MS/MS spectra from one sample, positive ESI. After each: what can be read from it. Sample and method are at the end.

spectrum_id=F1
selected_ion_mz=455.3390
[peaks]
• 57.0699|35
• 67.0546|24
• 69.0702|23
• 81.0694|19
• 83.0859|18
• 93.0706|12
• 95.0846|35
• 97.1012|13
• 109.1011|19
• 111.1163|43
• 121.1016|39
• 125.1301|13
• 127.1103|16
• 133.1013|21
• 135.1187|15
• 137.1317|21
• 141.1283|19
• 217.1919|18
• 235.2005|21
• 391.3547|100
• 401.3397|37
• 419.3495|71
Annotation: Fragments with one fitting formula: 141.1283 C9H17O+, 133.1013 C10H13+, 121.1016 C9H13+, 111.1163 C8H15+, 109.1011 C8H13+, 97.1012 C7H13+, 93.0706 C7H9+, 83.0859 C6H11+, 81.0694 C6H9+, 69.0702 C5H9+, 67.0546 C5H7+, 57.0699 C4H9+.

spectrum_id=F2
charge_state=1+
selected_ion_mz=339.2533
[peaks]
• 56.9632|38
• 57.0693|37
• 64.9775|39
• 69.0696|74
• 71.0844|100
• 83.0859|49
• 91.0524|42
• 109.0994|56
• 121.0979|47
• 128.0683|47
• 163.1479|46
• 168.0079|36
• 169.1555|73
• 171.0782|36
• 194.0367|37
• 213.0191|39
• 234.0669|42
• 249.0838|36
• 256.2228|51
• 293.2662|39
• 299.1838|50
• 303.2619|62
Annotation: Fragments with one fitting formula: 163.1479 C12H19+, 83.0859 C6H11+, 71.0844 C5H11+, 69.0696 C5H9+, 57.0693 C4H9+.

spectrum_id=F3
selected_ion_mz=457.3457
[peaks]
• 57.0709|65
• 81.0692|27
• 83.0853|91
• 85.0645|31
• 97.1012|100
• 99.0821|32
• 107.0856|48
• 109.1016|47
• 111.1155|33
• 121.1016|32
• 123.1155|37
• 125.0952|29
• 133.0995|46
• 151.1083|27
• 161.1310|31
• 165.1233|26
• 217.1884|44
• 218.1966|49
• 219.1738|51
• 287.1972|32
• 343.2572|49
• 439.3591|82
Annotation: Fragments with one fitting formula: 121.1016 C9H13+, 111.1155 C8H15+, 109.1016 C8H13+, 107.0856 C8H11+, 97.1012 C7H13+, 83.0853 C6H11+, 81.0692 C6H9+, 57.0709 C4H9+.

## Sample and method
Species: Homo sapiens
Acquired on: 6545 Q-TOF LC/MS
Study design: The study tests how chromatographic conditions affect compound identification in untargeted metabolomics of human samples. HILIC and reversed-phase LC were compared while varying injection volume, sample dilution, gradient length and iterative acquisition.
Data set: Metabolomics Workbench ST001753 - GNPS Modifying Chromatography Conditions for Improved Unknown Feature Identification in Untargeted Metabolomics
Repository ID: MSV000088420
